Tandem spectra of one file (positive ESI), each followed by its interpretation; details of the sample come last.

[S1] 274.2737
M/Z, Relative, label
57.072, 2, 
149.022, 13, 
211.129, 1, 
212.236, 55, C14H30N+
230.247, 98, C14H32NO+
274.272, 100, C16H36NO2+ precursor
Call: Ion C16H36NO2+, likely [M+H]+ of C16H35NO2; structure open. Retention time: 0.8 min.
Chance of each structure for C16H32O2 [M+NH4]+: Palmitic acid, CCCCCCCCCCCCCCCC(=O)O (16%); none of these (84%)

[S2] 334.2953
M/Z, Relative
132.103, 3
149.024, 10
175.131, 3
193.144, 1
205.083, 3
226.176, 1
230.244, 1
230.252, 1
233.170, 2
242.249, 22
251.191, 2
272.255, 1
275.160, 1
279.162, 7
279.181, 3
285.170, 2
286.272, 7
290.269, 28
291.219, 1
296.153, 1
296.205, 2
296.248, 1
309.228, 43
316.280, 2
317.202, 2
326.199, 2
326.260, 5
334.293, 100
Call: Ion formula probably C18H40NO4+. This scan alone may not settle the call. Retention time: 0.8 min.

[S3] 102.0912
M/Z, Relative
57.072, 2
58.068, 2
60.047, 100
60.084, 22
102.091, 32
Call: Ion formula probably C5H12NO+. Much of the strong signal is not assigned to this ion. Retention time: 0.8 min.

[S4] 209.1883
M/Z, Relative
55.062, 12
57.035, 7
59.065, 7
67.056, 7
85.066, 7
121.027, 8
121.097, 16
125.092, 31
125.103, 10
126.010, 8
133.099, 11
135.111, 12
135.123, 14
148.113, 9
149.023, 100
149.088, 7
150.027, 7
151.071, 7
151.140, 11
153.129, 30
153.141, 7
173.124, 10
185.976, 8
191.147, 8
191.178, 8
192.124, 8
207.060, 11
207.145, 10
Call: Unknown. Retention time: 0.8 min.

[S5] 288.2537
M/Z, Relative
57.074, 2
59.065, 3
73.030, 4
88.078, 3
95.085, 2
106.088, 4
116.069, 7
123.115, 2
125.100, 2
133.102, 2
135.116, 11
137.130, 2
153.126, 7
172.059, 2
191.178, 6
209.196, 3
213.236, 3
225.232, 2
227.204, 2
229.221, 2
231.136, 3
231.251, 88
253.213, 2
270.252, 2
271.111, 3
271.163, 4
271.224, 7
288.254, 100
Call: Ion formula probably C16H34NO3+. This spectrum alone may not be enough to confirm it. Retention time: 0.9 min.

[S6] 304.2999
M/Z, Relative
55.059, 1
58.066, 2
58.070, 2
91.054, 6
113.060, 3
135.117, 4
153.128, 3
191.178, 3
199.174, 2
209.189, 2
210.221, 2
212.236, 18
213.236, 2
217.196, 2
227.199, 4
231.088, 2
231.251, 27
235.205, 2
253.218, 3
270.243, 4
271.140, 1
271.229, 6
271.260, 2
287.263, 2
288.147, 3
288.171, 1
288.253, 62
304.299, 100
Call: Ion formula probably C21H38N+. Retention time: 0.9 min.

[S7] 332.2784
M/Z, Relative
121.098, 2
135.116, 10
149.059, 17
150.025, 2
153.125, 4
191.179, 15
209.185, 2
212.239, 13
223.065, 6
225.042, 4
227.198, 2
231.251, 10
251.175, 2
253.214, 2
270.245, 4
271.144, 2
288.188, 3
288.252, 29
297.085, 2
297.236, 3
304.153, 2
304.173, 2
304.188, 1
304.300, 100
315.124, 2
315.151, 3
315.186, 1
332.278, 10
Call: Ion formula probably C18H38NO4+. This scan alone may not settle the call. Much of the strong signal is not assigned to this ion. Retention time: 0.9 min.

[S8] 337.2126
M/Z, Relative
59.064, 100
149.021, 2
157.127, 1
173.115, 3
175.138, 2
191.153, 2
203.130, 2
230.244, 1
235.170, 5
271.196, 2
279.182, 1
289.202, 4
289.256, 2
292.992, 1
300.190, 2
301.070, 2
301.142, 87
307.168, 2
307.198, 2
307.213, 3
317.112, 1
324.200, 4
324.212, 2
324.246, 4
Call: Reads as metal adduct ion. Retention time: 0.9 min.

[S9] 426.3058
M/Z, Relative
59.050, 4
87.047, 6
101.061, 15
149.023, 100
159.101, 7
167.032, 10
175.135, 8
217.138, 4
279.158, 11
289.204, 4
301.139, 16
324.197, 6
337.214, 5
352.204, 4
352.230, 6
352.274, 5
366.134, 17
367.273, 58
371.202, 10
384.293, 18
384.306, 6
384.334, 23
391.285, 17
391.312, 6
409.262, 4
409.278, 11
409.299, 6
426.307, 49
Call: Neutral losses: NH3 to 409.278, C2H2O to 384.293. Fragments with one fitting formula: 101.061 C5H9O2+. Retention time: 0.9 min.

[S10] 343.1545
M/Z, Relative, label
105.034, 6, C7H5O+ benzoyl
152.062, 1, 
163.075, 100, C10H11O2+ (*CC(C)OC(=O)c1ccccc1)
193.131, 2, 
209.075, 1, 
228.085, 1, 
230.249, 10, 
272.959, 1, 
297.173, 1, 
301.133, 1, 
302.147, 6, 
335.064, 1, 
335.124, 28, 
335.226, 2, 
341.095, 8, 
341.151, 1, 
341.255, 1, 
341.276, 1, 
Call: [M+H]+ of C20H22O5, probably Di(propylene glycol) dibenzoate, CC(COCC(C)OC(=O)c1ccccc1)OC(=O)c1ccccc1. This scan alone may not settle the call. Retention time: 1.0 min.
Chance of each structure for C20H22O5 [M+H]+: Di(propylene glycol) dibenzoate, CC(COCC(C)OC(=O)c1ccccc1)OC(=O)c1ccccc1 (71%); 2-(2-benzoyloxypropoxy)propyl benzoate, CC(COC(=O)c1ccccc1)OCC(C)OC(=O)c1ccccc1 (4%); none of these (25%)

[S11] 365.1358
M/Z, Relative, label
59.065, 1, 
163.075, 100, C10H11O2+ (*CC(C)OC(=O)c1ccccc1)
190.955, 1, 
243.100, 1, 
301.140, 4, 
343.155, 27, 
360.182, 5, 
360.205, 2, 
365.135, 92, C20H22NaO5+ precursor
Call: [M+Na]+ of C20H22O5, probably Di(propylene glycol) dibenzoate, CC(COCC(C)OC(=O)c1ccccc1)OC(=O)c1ccccc1. This ion alone may not settle the call. Retention time: 1.0 min.

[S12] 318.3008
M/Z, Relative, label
57.073, 1, 
70.067, 1, 
88.076, 1, 
102.092, 1, 
121.030, 1, 
132.100, 1, 
149.023, 33, 
205.085, 6, 
230.257, 1, 
251.177, 1, 
256.263, 26, C16H34NO+
274.274, 51, C16H36NO2+
279.166, 6, 
296.209, 1, 
296.256, 3, 
300.288, 2, C18H38NO2+
318.299, 100, C18H40NO3+ precursor
Call: Ion C18H40NO3+, likely [M]+ of C18H40NO3; structure open. Likely class: Organonitrogen compounds. Retention time: 1.0 min.
Chance of each structure for C18H40NO3 [M]+: dodecyl-tris(1-hydroxyethyl)azanium, CCCCCCCCCCCC[N+](C(C)O)(C(C)O)C(C)O (49%); dodecyl-tris(2-hydroxyethyl)azanium, CCCCCCCCCCCC[N+](CCO)(CCO)CCO (15%); none of these (36%)

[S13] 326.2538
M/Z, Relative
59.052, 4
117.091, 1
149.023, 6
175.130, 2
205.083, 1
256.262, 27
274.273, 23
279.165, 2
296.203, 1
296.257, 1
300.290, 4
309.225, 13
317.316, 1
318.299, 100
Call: Ion formula probably C15H36NO6+. This spectrum alone may not be enough to confirm it. Much of the strong signal is not assigned to this ion. Retention time: 1.0 min.

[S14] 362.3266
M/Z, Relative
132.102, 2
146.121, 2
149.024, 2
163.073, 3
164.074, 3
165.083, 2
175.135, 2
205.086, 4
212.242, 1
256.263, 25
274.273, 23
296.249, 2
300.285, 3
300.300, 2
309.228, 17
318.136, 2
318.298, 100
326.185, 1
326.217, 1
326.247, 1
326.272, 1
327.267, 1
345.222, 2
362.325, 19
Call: Tentative formulas, best first: C20H44NO4+ (54% of fragment height). The first would be C20H40O4 as [M+NH4]+. If C20H44NO4+: peaks explained: 318.298 C18H40NO3+, 274.273 C16H36NO2+, 256.263 C16H34NO+. Retention time: 1.0 min.

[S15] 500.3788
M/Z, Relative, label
59.053, 13, 
149.022, 10, 
157.127, 6, 
175.133, 20, C9H19O3+
231.171, 8, 
233.173, 18, C12H25O4+
256.265, 33, C16H34NO+
274.276, 14, C16H36NO2+
275.150, 6, C13H23O6+
289.201, 10, 
300.295, 19, 
309.234, 16, 
318.302, 100, C18H40NO3+
326.203, 5, 
326.231, 5, 
337.223, 7, 
347.271, 9, 
362.326, 64, C20H44NO4+
382.238, 23, 
382.278, 35, C18H40NO7+
395.258, 6, 
423.266, 7, 
440.278, 47, 
440.297, 34, 
440.328, 25, 
483.346, 11, 
483.370, 10, 
500.383, 69, C24H54NO9+ precursor
Call: Ion formula probably C24H54NO9+. This spectrum alone may not be enough to confirm it. Retention time: 1.0 min.

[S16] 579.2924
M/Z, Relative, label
149.021, 2, 
175.133, 5, C9H19O3+
231.160, 2, 
233.177, 4, 
251.186, 1, 
256.263, 7, 
274.275, 7, 
300.293, 2, 
301.141, 100, 
309.217, 2, 
309.233, 4, 
318.301, 26, 
362.327, 14, 
365.196, 1, 
365.226, 2, 
382.224, 2, 
382.242, 6, 
382.272, 3, 
395.255, 2, 
405.290, 1, 
419.311, 3, 
423.243, 2, 
440.291, 21, 
440.322, 5, 
440.361, 2, 
483.350, 11, 
500.377, 20, 
579.289, 11, C32H44NaO8+ precursor
Call: Ion C32H44NaO8+, likely [2M+Na]+ of C16H22O4; structure open. This ion alone may not settle the call. Retention time: 1.0 min.

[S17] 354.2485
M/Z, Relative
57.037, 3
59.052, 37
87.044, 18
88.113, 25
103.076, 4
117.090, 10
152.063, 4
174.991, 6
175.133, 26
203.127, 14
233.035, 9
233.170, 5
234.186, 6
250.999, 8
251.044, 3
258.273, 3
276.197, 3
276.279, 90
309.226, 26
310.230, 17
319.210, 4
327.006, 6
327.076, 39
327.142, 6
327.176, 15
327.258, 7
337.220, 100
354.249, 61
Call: Ion formula probably C16H36NO7+. This spectrum alone may not be enough to confirm it. Retention time: 1.1 min.

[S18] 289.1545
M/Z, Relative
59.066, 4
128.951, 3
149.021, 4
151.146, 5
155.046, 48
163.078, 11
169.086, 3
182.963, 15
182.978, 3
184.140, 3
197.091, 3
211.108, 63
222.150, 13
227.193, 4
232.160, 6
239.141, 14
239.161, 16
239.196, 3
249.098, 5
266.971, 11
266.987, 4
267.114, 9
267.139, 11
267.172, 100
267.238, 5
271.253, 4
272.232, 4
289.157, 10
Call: Ion formula C12H27NaO4P+; adduct and structure open. This ion alone may not settle the call. Retention time: 1.1 min.

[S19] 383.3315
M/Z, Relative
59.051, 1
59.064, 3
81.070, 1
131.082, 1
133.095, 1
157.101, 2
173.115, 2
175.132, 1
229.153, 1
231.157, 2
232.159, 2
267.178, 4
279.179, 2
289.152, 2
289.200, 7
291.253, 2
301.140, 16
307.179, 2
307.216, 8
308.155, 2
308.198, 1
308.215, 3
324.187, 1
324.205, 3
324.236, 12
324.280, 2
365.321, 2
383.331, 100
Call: Ion formula probably C27H43O+. This spectrum alone may not be enough to confirm it. Retention time: 1.1 min.

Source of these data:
Species: Mus musculus
This injection: run type: standard; method: QTOF positive mode; material: lipid standards
Project: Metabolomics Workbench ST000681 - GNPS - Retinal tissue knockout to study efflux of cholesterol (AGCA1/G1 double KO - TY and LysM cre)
